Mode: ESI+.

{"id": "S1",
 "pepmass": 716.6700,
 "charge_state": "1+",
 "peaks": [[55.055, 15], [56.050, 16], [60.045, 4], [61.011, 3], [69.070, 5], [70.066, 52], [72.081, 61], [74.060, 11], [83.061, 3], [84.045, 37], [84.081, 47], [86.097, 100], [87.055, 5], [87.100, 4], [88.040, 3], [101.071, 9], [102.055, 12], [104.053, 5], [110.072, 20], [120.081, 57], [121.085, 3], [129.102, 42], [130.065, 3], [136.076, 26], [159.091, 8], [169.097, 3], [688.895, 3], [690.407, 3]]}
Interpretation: Ranked ion formulas (unconfirmed): C50H86NO+, score 0.69; C42H90N3O3S+, score 0.18. Under C50H86NO+: fragments: 69.070 C5H9+, 55.055 C4H7+. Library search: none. Retention 5.2 min.

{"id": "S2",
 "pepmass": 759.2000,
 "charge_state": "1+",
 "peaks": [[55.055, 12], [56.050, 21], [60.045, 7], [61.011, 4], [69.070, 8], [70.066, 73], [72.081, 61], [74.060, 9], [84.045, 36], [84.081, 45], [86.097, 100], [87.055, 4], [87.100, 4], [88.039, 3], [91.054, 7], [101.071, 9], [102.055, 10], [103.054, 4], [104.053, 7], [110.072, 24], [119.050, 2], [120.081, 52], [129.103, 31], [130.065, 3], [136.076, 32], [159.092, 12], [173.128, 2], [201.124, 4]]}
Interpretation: Low-mass fragments fit 159.092 C10H11N2+, 136.076 C8H10NO+, 129.103 C6H13N2O+, 120.081 C8H10N+, 110.072 C5H8N3+, 102.055 C4H8NO2+, 101.071 C4H9N2O+, 91.054 C7H7+, 86.097 C5H12N+, 84.081 C5H10N+, 84.045 C4H6NO+, 74.060 C3H8NO+, 72.081 C4H10N+, 70.066 C4H8N+, 69.070 C5H9+, 60.045 C2H6NO+, 56.050 C3H6N+, 55.055 C4H7+. No formula scored well. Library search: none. Retention 5.3 min.

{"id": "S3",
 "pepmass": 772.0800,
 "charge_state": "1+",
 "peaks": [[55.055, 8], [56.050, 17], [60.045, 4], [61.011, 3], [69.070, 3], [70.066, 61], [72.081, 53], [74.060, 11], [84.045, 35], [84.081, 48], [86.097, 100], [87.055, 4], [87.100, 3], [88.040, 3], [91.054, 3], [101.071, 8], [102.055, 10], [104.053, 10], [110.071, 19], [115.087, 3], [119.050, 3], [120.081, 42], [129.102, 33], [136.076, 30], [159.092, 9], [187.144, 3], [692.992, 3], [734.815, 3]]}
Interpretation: Low-mass fragments fit 159.092 C10H11N2+, 136.076 C8H10NO+, 129.102 C6H13N2O+, 120.081 C8H10N+, 110.071 C5H8N3+, 102.055 C4H8NO2+, 101.071 C4H9N2O+, 86.097 C5H12N+, 84.081 C5H10N+, 84.045 C4H6NO+, 74.060 C3H8NO+, 72.081 C4H10N+, 70.066 C4H8N+, 56.050 C3H6N+, 55.055 C4H7+. No formula scored well. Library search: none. Retention 5.5 min.

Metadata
Organism or sample type: Mus musculus
MS platform: Q Exactive
Preparation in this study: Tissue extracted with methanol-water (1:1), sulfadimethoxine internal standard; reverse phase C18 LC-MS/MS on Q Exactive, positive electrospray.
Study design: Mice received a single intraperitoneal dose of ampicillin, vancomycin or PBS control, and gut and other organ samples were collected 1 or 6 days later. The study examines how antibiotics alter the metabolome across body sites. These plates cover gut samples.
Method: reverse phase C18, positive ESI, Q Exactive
Extract: methanol-water (1:1)
Material: jejunum
Data set: ABX 3D Mouse Plates 1-16
Tags: 3DMouse
